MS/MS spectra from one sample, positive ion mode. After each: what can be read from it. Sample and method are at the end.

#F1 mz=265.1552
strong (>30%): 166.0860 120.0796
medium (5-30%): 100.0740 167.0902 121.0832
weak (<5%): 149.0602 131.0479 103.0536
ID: Tentatively 2-(5-aminopentanoylamino)-3-phenylpropanoic acid, NCCCCC(=O)NC(Cc1ccccc1)C(=O)O or a related isomer (C14H20N2O3, [M+H]+). Class: Carboxylic acids and derivatives. Confidence 0.52. Eluted at 70 s.
Assigned peaks: 120.0796 = C8H10N+ | 166.0860 = C9H12NO2+
Candidates for C14H20N2O3 [M+H]+, with the chance of each: 0.24 2-(5-aminopentanoylamino)-3-phenylpropanoic acid, NCCCCC(=O)NC(Cc1ccccc1)C(=O)O | 0.11 2-(4-aminopentanoylamino)-3-phenylpropanoic acid, CC(N)CCC(=O)NC(Cc1ccccc1)C(=O)O | 0.04 2-[(4-amino-2-methylbutanoyl)amino]-3-phenylpropanoic acid, CC(CCN)C(=O)NC(Cc1ccccc1)C(=O)O | 0.61 something else

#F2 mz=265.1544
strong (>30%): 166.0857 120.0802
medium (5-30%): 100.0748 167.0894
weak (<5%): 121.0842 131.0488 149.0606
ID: Tentatively 2-(5-aminopentanoylamino)-3-phenylpropanoic acid, NCCCCC(=O)NC(Cc1ccccc1)C(=O)O or a related isomer (C14H20N2O3, [M+H]+). Class: Carboxylic acids and derivatives. Confidence 0.52. Eluted at 71 s.
Assigned peaks: 100.0748 = C5H10NO+ | 120.0802 = C8H10N+ | 166.0857 = C9H12NO2+
Candidates for C14H20N2O3 [M+H]+, with the chance of each: 0.24 2-(5-aminopentanoylamino)-3-phenylpropanoic acid, NCCCCC(=O)NC(Cc1ccccc1)C(=O)O | 0.11 2-(4-aminopentanoylamino)-3-phenylpropanoic acid, CC(N)CCC(=O)NC(Cc1ccccc1)C(=O)O | 0.04 2-[(4-amino-2-methylbutanoyl)amino]-3-phenylpropanoic acid, CC(CCN)C(=O)NC(Cc1ccccc1)C(=O)O | 0.61 something else

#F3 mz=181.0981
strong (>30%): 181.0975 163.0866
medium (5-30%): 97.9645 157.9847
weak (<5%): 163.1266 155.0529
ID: Best ion formula, uncertain: C9H13N2O2+. A better scan would help confirm this. Confidence 0.69. Eluted at 75 s.
Assigned peaks: 163.0866 = C9H11N2O+ | 181.0975 = C9H13N2O2+ precursor

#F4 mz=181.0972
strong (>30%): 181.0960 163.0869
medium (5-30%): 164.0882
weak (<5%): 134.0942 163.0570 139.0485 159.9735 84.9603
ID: Best ion formula, uncertain: C9H13N2O2+. A better scan would help confirm this. Confidence 0.82. Eluted at 77 s.
Assigned peaks: 163.0869 = C9H11N2O+ | 181.0960 = C9H13N2O2+ precursor

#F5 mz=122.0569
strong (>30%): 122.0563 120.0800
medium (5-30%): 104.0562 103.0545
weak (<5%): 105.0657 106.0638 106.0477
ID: Fragments with one fitting formula: 106.0638 C7H8N+. Formula: undetermined. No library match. Eluted at 78 s.

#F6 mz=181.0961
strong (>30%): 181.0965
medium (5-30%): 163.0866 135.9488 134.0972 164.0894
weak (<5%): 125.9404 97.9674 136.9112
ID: Best ion formula, uncertain: C9H13N2O2+. A better scan would help confirm this. Eluted at 78 s.

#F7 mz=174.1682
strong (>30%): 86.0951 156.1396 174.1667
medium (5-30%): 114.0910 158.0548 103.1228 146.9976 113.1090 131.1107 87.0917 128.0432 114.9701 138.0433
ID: Formula: undetermined. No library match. Eluted at 82 s.

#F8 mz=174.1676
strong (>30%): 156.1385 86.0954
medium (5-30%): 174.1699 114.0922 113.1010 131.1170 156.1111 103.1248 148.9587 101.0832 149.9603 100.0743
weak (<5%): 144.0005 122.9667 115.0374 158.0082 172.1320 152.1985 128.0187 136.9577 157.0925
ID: Formula: undetermined. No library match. Eluted at 83 s.

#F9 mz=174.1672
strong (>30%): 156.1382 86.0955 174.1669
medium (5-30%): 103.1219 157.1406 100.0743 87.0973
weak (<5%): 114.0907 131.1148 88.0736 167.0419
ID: Formula: undetermined. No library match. Eluted at 89 s.

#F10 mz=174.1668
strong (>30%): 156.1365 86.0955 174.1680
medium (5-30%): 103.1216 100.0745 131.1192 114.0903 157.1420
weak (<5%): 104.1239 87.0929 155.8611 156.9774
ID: Formula: undetermined. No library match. Eluted at 89 s.

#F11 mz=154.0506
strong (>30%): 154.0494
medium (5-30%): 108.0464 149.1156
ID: Best ion formula, uncertain: C7H8NO3+. A better scan would help confirm this. Eluted at 93 s.

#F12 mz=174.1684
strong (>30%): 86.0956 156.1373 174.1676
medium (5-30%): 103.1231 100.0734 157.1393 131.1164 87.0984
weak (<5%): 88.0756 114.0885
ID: Likely formula C9H20N2O ([M+H]+, ion C9H21N2O+). The selected precursor is its M+1 isotope peak. Confidence 0.83. Eluted at 97 s.

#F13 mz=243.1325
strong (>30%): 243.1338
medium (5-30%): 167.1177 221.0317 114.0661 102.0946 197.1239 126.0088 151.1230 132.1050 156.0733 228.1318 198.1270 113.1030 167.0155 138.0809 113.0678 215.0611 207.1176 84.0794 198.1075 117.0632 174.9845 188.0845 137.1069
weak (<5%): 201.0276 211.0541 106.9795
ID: Fragments with one fitting formula: 167.1177 C9H15N2O+, 151.1230 C9H15N2+, 137.1069 C8H13N2+. Formula: undetermined. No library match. Eluted at 101 s.

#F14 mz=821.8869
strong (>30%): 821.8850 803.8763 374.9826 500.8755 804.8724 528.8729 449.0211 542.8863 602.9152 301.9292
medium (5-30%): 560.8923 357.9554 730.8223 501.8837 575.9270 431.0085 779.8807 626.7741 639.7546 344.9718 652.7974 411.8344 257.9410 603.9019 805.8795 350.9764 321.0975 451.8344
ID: Mass differences fit H2O to 803.8763, C3H9NO2 to 730.8223. Formula: undetermined. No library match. Eluted at 107 s.

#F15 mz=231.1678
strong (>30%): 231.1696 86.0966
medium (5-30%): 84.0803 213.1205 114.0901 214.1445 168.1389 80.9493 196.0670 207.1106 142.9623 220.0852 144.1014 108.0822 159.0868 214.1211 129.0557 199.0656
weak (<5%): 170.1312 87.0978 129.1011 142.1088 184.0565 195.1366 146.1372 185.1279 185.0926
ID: Formula: undetermined. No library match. Eluted at 115 s.

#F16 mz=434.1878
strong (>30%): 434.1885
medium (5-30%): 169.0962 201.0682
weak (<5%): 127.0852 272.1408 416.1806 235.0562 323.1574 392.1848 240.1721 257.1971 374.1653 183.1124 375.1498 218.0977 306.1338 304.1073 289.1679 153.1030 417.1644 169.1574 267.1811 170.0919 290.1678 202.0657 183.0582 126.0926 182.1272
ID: Best ion formula, uncertain: C17H32N5O4S2+. Confidence 0.53. Eluted at 117 s.
Assigned peaks: 127.0852 = C6H11N2O+ | 169.0962 = C8H13N2O2+ | 169.1574 = C11H21O+ | 170.0919 = C7H12N3O2+ | 182.1272 = C9H16N3O+ | 183.0582 = C8H11N2OS+ | 183.1124 = C9H15N2O2+ | 218.0977 = C13H16NS+ | 257.1971 = C12H25N4O2+ | 267.1811 = C13H23N4O2+ | 272.1408 = C12H22N3O2S+ | 289.1679 = C12H25N4O2S+ | 290.1678 = C16H24N3S+ | 304.1073 = C10H18N5O4S+ | 374.1653 = C15H28N5O2S2+ | 375.1498 = C15H27N4O3S2+ | 434.1885 = C17H32N5O4S2+ precursor

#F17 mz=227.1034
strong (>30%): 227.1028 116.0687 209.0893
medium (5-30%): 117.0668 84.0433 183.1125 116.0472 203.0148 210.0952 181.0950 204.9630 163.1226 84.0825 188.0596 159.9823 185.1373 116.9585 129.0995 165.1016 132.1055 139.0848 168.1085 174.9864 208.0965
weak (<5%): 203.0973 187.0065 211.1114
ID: Composition C10H15N2O4+; not identified further. A better scan would help confirm this. Eluted at 122 s.

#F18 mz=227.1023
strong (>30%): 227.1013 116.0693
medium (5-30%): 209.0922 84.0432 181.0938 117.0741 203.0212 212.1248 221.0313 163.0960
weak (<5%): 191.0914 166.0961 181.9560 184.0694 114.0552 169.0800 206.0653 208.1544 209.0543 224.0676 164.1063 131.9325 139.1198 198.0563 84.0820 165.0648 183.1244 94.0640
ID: Likely formula C10H14N2O4 ([M+H]+, ion C10H15N2O4+). Class: Carboxylic acids and derivatives. Confidence 0.79. Eluted at 124 s.
Assigned peaks: 84.0432 = C4H6NO+ | 114.0552 = C5H8NO2+ | 116.0693 = C5H10NO2+ | 209.0922 = C10H13N2O3+ | 227.1013 = C10H15N2O4+ precursor

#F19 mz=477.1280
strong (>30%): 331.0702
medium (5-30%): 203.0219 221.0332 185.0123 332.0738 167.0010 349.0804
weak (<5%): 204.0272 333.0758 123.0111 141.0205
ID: Likely metal adduct ion. Confidence 0.73. Eluted at 125 s.

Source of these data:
Sample origin: Homo sapiens
Acquired on: maXis impact HD
Study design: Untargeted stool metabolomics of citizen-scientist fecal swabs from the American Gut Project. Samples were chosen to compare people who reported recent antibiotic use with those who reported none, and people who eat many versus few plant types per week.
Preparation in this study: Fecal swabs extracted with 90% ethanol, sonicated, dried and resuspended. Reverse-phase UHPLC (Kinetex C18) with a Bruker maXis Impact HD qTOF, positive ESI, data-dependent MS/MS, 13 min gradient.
Material: stool (fecal swab)
Extract: 90% ethanol-water
Method: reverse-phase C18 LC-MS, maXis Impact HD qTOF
Title: American Gut Phase 1 - Metabolomics
